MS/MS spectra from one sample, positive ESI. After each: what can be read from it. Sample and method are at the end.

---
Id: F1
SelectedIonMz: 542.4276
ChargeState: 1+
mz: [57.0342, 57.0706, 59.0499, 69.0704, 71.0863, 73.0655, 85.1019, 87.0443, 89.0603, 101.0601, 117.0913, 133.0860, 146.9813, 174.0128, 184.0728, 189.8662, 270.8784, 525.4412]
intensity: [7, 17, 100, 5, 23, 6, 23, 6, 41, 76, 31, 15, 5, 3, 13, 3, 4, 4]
annotation: ["C3H5O+", "C4H9+", "C3H7O+", "C5H9+", "C5H11+", "C4H9O+", "C6H13+", "C4H7O2+", "C4H9O2+", "C5H9O2+", "C6H13O2+", "C6H13O3+", null, null, "C9H12O4+•", null, null, null]
Interpretation: Ion formula probably C27H60NO9+. This spectrum alone may not be enough to confirm it. Confidence 0.68. Retention 1036 s.
Chance of each structure for C27H56O9 [M+NH4]+: CCCCCCCCCCCOCCOCCOCCOCCOCCOCCOCCOCCO: 26%; something else: 74%

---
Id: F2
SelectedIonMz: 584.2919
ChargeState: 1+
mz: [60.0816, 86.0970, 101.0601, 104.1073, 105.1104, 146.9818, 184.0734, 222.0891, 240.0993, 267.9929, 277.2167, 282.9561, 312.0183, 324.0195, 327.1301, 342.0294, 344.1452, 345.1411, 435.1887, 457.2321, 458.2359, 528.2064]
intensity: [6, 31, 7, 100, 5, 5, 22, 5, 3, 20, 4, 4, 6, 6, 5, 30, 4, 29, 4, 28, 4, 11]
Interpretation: Small ions: 104.1073 C5H14NO+, 101.0601 C5H9O2+, 86.0970 C5H12N+. Formula: undetermined. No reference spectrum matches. Retention 1091 s.

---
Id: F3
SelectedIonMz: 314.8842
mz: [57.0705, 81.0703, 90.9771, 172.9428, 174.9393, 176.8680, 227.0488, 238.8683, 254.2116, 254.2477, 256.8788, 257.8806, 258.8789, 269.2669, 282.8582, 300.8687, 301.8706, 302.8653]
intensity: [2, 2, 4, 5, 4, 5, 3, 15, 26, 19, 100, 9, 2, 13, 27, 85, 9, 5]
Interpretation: Likely inorganic or metal-containing ion. Confidence 0.80. Retention 902 s.

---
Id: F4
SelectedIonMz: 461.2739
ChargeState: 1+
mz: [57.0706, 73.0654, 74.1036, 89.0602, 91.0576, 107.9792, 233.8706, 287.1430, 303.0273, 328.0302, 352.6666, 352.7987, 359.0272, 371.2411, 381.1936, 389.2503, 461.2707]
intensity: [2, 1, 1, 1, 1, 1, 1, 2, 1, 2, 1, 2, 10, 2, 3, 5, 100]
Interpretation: Likely siloxane background ion. A better scan would help confirm this. Confidence 0.92. Retention 939 s.

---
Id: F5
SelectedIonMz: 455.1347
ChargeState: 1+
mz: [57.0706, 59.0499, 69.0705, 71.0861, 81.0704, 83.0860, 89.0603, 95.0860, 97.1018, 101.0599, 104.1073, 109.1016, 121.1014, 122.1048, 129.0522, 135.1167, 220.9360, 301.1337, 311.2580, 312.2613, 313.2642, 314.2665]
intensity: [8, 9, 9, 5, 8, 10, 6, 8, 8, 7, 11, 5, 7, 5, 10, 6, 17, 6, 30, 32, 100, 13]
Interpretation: Small ions: 121.1014 C9H13+, 109.1016 C8H13+, 104.1073 C5H14NO+, 101.0599 C5H9O2+, 97.1018 C7H13+, 95.0860 C7H11+, 89.0603 C4H9O2+, 83.0860 C6H11+, 81.0704 C6H9+, 71.0861 C5H11+, 69.0705 C5H9+, 57.0706 C4H9+. Formula: undetermined. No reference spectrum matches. Retention 1087 s.

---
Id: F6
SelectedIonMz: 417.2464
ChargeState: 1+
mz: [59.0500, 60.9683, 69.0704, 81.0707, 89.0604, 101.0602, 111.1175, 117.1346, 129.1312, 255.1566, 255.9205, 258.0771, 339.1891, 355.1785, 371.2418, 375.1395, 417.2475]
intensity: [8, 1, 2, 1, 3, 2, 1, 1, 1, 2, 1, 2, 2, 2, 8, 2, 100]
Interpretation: Neutral losses: CH2O2 to 371.2418. Small ions: 111.1175 C8H15+, 101.0602 C5H9O2+, 89.0604 C4H9O2+, 69.0704 C5H9+. Formula: undetermined. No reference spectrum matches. Retention 1051 s.

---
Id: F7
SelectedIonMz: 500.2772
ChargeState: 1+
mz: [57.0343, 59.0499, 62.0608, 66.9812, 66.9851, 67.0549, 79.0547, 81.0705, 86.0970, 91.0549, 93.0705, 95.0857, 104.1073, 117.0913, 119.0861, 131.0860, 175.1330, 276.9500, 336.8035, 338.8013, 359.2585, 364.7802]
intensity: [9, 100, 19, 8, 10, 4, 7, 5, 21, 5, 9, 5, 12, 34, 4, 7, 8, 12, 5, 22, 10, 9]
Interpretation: Small ions: 131.0860 C10H11+, 117.0913 C6H13O2+, 104.1073 C5H14NO+, 93.0705 C7H9+, 86.0970 C5H12N+, 79.0547 C6H7+. Formula: undetermined. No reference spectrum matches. Retention 1127 s.

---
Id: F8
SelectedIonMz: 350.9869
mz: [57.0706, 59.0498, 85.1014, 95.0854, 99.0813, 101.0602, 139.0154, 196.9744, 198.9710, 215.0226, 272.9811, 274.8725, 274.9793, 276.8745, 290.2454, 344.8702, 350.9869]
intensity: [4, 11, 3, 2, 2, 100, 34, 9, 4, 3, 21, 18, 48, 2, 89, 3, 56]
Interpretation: Ion formula probably C9H18Cl3NaO4P+. The selected precursor is its M+2 isotope peak. Retention 914 s.

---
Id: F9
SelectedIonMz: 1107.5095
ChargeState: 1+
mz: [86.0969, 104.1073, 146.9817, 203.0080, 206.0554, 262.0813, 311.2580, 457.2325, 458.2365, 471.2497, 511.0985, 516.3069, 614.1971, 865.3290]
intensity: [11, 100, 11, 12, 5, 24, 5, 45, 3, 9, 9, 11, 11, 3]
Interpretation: Small ions: 104.1073 C5H14NO+, 86.0969 C5H12N+. Formula: undetermined. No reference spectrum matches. Retention 1089 s.

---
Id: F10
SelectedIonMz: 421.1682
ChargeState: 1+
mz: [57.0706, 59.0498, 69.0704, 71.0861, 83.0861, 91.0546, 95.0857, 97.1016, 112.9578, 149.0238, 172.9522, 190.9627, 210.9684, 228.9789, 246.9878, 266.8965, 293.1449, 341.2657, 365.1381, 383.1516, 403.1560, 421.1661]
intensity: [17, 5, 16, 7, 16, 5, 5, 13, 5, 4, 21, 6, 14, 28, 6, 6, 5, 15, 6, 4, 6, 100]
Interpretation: Small ions: 97.1016 C7H13+, 95.0857 C7H11+, 91.0546 C7H7+, 83.0861 C6H11+, 71.0861 C5H11+, 69.0704 C5H9+, 59.0498 C3H7O+, 57.0706 C4H9+. Formula: undetermined. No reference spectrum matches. Retention 1024 s.

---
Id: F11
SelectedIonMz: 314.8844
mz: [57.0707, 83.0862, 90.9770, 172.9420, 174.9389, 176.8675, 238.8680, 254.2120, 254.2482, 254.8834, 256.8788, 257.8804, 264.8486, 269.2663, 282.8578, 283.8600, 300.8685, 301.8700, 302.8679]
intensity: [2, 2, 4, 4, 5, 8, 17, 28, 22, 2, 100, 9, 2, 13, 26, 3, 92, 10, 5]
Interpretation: Likely inorganic or metal-containing ion. Confidence 0.80. Retention 975 s.

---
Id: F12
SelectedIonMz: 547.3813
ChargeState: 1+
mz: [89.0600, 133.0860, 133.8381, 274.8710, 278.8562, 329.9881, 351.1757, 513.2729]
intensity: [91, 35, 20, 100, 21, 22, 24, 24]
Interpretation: Small ions: 133.0860 C6H13O3+, 89.0600 C4H9O2+. Formula: undetermined. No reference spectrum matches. Retention 1054 s.

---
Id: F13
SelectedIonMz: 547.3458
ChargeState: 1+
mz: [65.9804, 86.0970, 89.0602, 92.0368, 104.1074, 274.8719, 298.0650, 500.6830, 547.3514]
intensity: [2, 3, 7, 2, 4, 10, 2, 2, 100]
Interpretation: Small ions: 104.1074 C5H14NO+, 89.0602 C4H9O2+, 86.0970 C5H12N+. Formula: undetermined. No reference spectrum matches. Retention 1015 s.

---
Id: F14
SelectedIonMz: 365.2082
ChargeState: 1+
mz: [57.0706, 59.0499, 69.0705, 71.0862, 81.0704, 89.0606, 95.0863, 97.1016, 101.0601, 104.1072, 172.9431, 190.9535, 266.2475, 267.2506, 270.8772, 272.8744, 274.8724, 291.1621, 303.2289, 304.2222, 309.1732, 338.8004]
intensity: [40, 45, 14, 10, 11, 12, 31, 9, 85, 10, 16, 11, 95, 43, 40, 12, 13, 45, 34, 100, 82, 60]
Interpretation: Small ions: 104.1072 C5H14NO+, 101.0601 C5H9O2+, 97.1016 C7H13+, 95.0863 C7H11+, 81.0704 C6H9+, 71.0862 C5H11+, 69.0705 C5H9+. Formula: undetermined. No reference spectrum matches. Retention 1121 s.

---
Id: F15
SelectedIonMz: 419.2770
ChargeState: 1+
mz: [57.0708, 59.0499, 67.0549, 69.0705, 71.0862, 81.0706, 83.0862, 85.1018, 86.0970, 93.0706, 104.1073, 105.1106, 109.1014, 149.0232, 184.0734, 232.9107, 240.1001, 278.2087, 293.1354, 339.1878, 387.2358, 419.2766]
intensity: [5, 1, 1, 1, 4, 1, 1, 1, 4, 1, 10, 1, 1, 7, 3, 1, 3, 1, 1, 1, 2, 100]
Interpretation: Small ions: 109.1014 C8H13+, 104.1073 C5H14NO+, 93.0706 C7H9+, 86.0970 C5H12N+, 85.1018 C6H13+, 83.0862 C6H11+, 81.0706 C6H9+, 71.0862 C5H11+, 69.0705 C5H9+, 67.0549 C5H7+, 59.0499 C3H7O+. Formula: undetermined. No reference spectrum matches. Retention 1097 s.

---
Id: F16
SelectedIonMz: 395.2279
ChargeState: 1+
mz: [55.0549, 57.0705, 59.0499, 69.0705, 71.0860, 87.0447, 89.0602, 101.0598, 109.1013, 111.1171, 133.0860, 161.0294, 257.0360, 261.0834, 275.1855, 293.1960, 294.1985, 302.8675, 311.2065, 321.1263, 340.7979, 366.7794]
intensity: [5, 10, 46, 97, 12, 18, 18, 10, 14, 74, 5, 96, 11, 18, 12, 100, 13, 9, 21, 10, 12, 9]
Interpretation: Small ions: 133.0860 C6H13O3+, 111.1171 C8H15+, 109.1013 C8H13+, 101.0598 C5H9O2+, 89.0602 C4H9O2+, 87.0447 C4H7O2+, 71.0860 C5H11+, 69.0705 C5H9+, 57.0705 C4H9+, 55.0549 C4H7+. Formula: undetermined. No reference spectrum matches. Retention 1122 s.

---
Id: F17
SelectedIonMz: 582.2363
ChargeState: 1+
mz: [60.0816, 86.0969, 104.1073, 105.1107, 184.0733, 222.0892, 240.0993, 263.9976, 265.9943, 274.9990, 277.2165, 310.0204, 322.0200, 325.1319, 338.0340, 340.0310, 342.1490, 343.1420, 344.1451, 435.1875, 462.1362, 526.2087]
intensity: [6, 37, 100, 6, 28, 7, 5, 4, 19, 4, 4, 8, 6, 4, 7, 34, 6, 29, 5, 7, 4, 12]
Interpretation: Small ions: 104.1073 C5H14NO+, 86.0969 C5H12N+. Formula: undetermined. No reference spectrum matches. Retention 1089 s.

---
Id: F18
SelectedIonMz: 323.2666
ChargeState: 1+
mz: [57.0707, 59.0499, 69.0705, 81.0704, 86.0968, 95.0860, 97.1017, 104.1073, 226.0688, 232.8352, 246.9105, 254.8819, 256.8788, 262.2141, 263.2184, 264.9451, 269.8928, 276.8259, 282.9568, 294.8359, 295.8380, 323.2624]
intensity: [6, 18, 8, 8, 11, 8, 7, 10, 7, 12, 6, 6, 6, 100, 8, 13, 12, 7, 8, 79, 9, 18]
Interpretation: Small ions: 104.1073 C5H14NO+, 97.1017 C7H13+, 95.0860 C7H11+, 86.0968 C5H12N+, 81.0704 C6H9+, 69.0705 C5H9+. Formula: undetermined. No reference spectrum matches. Retention 1126 s.

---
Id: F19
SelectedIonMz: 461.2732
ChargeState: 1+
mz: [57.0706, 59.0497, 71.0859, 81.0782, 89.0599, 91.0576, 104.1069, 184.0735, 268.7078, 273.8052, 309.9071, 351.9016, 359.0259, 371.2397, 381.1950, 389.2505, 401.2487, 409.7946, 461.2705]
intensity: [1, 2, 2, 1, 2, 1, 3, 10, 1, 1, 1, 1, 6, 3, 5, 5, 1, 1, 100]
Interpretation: Small ions: 104.1069 C5H14NO+, 89.0599 C4H9O2+, 71.0859 C5H11+, 59.0497 C3H7O+, 57.0706 C4H9+. Formula: undetermined. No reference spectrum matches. Retention 1000 s.

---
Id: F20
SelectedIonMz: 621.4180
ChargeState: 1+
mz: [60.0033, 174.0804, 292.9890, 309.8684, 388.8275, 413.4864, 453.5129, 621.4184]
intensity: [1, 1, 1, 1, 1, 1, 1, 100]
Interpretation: Composition C30H62NaO11+; not identified further. This ion alone may not settle the call. Retention 927 s.

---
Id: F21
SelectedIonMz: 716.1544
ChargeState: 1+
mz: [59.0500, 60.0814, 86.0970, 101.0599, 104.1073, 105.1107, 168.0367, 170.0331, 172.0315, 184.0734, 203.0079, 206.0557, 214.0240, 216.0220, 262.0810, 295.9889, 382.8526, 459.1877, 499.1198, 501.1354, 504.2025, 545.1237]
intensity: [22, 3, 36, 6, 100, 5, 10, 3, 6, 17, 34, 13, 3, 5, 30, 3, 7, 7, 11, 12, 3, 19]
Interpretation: Small ions: 104.1073 C5H14NO+, 101.0599 C5H9O2+, 86.0970 C5H12N+. Formula: undetermined. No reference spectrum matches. Retention 1092 s.

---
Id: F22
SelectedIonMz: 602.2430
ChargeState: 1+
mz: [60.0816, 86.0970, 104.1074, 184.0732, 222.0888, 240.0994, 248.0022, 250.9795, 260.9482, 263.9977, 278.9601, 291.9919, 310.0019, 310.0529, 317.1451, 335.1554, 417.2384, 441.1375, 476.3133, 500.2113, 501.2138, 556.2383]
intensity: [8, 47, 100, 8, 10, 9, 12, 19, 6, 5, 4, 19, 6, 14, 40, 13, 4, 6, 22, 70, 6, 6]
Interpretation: Small ions: 104.1074 C5H14NO+, 86.0970 C5H12N+. Formula: undetermined. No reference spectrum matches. Retention 1003 s.

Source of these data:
Organism: Bathymodiolus puteoserpentis
Acquired on: Q Exactive
Preparation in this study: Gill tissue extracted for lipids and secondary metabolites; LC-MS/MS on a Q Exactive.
Material: gill tissue
Project: Bathymodiolus comp
MassIVE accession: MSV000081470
